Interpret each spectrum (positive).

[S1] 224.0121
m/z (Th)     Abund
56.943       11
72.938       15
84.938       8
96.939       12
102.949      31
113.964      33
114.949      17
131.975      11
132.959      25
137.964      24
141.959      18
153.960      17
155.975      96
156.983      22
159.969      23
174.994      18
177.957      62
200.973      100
Reads as inorganic or metal-containing ion. Estimated probability 0.80. RT 17.3 min.

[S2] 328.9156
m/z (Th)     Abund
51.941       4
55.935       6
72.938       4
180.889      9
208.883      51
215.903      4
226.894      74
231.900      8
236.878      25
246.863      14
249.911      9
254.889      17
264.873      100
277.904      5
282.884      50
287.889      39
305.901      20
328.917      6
Reads as inorganic or metal-containing ion. Estimated probability 0.80. RT 15.7 min.

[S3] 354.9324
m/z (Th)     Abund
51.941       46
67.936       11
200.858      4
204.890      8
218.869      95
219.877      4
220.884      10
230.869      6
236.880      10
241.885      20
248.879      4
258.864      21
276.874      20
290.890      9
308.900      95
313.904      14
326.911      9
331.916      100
Reads as inorganic or metal-containing ion. Estimated probability 0.80. RT 15.6 min.

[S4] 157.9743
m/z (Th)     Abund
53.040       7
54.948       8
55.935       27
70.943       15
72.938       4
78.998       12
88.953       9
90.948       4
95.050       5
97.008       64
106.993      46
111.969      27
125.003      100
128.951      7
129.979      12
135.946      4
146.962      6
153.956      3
Precursor loses CO to 129.979, CH2O2 to 111.969. No confident formula. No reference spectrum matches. RT 17.4 min.

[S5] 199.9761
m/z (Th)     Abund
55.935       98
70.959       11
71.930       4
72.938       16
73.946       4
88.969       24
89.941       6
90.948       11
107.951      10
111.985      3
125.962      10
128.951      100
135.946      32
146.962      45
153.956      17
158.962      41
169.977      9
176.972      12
Reads as inorganic or metal-containing ion. Estimated probability 0.80. RT 15.8 min.

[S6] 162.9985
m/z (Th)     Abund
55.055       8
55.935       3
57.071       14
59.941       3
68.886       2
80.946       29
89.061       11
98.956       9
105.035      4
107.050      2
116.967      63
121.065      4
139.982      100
Reads as inorganic or metal-containing ion. Estimated probability 0.80. RT 16.8 min.

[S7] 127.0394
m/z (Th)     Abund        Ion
53.040       21           C4H5+
53.940       6
55.019       19           C3H3O+
55.055       9            C4H7+
57.071       6
57.987       6
67.936       32
68.883       7
71.050       18           C4H7O+
81.034       25           C5H5O+
81.071       25
99.045       7            C5H7O2+
109.029      31           C6H5O2+
109.066      7
127.040      100          precursor
Composition C6H7O3+; not identified further. This scan alone may not settle the call. Estimated probability 0.98. RT 16.8 min.

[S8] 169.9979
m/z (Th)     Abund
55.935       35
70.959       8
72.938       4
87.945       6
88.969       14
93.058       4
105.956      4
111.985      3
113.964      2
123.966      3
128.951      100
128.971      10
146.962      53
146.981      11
Reads as inorganic or metal-containing ion. Estimated probability 0.80. RT 16.0 min.

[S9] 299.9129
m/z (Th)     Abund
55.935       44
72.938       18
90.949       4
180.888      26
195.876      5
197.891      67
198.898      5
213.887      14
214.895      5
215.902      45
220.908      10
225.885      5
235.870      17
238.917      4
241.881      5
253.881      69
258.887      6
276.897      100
Reads as inorganic or metal-containing ion. Estimated probability 0.80. RT 15.9 min.

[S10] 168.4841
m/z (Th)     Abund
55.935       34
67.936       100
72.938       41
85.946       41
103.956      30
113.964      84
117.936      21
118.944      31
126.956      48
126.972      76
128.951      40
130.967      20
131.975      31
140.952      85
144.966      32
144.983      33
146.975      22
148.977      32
Reads as inorganic or metal-containing ion. Estimated probability 0.80. RT 15.9 min.

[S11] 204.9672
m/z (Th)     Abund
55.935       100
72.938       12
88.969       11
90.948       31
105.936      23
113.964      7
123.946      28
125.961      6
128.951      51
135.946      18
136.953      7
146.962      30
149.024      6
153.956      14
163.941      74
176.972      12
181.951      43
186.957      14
Reads as inorganic or metal-containing ion. Estimated probability 0.80. RT 16.9 min.

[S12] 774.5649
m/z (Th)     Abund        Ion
60.082       18           C3H10N+
71.074       6
86.097       54           C5H12N+
98.985       3
104.108      3
125.000      25           C2H6O4P+
184.074      100          C5H15NO4P+
756.555      12           C42H79NO8P+
774.566      5            precursor
Likely formula C42H80NO9P ([M+H]+, ion C42H81NO9P+). Likely class: Glycerophospholipids. Estimated probability 0.87. RT 15.6 min.

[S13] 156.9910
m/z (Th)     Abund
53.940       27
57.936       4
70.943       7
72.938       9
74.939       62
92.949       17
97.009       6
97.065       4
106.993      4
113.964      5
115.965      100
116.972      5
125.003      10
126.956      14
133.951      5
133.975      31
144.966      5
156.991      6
Reads as inorganic or metal-containing ion. Estimated probability 0.80. RT 16.1 min.

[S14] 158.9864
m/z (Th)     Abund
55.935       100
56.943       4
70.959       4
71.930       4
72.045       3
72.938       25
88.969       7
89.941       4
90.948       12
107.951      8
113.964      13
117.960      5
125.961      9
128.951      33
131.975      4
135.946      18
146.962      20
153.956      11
Reads as inorganic or metal-containing ion. Estimated probability 0.80. RT 16.5 min.

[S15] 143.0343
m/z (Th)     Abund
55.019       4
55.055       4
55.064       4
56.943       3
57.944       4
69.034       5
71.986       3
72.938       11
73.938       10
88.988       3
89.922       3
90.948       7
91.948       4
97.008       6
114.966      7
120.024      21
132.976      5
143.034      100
Precursor loses C2H2O3 to 69.034. No confident formula. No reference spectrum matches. RT 17.5 min.

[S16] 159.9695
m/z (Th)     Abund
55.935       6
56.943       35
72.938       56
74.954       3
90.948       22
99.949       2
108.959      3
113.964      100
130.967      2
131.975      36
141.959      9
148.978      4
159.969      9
Reads as inorganic or metal-containing ion. Estimated probability 0.80. RT 17.0 min.

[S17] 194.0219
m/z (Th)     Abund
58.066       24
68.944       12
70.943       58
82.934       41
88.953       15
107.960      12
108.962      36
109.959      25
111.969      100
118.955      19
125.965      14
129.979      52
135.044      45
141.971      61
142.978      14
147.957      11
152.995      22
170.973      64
Reads as inorganic or metal-containing ion. Estimated probability 0.80. RT 15.8 min.

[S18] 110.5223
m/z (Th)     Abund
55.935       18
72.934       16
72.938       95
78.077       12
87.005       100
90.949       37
Reads as inorganic or metal-containing ion. Estimated probability 0.80. RT 16.5 min.

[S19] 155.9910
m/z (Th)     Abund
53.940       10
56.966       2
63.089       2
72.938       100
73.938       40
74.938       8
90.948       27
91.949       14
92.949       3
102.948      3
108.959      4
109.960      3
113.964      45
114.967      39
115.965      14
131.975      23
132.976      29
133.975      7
Reads as inorganic or metal-containing ion. Estimated probability 0.80. RT 16.5 min.

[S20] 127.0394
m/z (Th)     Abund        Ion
51.919       4
51.941       5
53.020       3
53.040       12           C4H5+
55.019       13           C3H3O+
57.034       6            C3H5O+
67.936       26
69.014       4
69.017       5
71.050       21           C4H7O+
81.034       12           C5H5O+
81.071       13
99.045       4            C5H7O2+
109.029      8            C6H5O2+
109.065      4
118.944      4
127.040      100          precursor
Composition C6H7O3+; not identified further. This scan alone may not settle the call. Estimated probability 0.97. RT 16.1 min.

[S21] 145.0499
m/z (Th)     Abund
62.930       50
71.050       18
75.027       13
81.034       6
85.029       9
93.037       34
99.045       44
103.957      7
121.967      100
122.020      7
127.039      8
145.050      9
Composition C6H9O4+; not identified further. Some main peaks are unassigned, so the spectrum may be mixed. RT 16.7 min.

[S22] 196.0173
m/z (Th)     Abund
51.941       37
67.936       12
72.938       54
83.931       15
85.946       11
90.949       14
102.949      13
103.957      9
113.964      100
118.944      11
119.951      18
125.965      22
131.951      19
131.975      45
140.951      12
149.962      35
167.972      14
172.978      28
Reads as inorganic or metal-containing ion. Estimated probability 0.80. RT 16.5 min.

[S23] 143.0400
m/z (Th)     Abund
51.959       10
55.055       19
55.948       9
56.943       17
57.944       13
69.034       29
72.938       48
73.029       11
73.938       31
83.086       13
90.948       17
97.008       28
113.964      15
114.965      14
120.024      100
No confident formula. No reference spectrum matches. RT 17.1 min.

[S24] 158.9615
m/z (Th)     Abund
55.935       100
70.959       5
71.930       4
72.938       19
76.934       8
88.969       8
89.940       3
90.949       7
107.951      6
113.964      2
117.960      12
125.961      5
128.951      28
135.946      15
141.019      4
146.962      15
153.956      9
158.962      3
Reads as inorganic or metal-containing ion. Estimated probability 0.80. RT 15.9 min.

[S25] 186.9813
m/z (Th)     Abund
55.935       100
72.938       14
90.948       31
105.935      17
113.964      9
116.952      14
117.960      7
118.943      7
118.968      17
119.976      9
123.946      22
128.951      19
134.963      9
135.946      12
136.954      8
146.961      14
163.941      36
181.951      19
Reads as inorganic or metal-containing ion. Estimated probability 0.80. RT 16.3 min.

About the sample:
MS platform: Q Exactive
Preparation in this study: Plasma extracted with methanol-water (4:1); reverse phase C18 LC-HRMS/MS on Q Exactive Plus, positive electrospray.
Run type: pooled QC
Method: C18 positive, Q Exactive Plus
Dataset: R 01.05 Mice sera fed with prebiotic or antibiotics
Keywords: C57Bl/6, Mice, plasma
Repository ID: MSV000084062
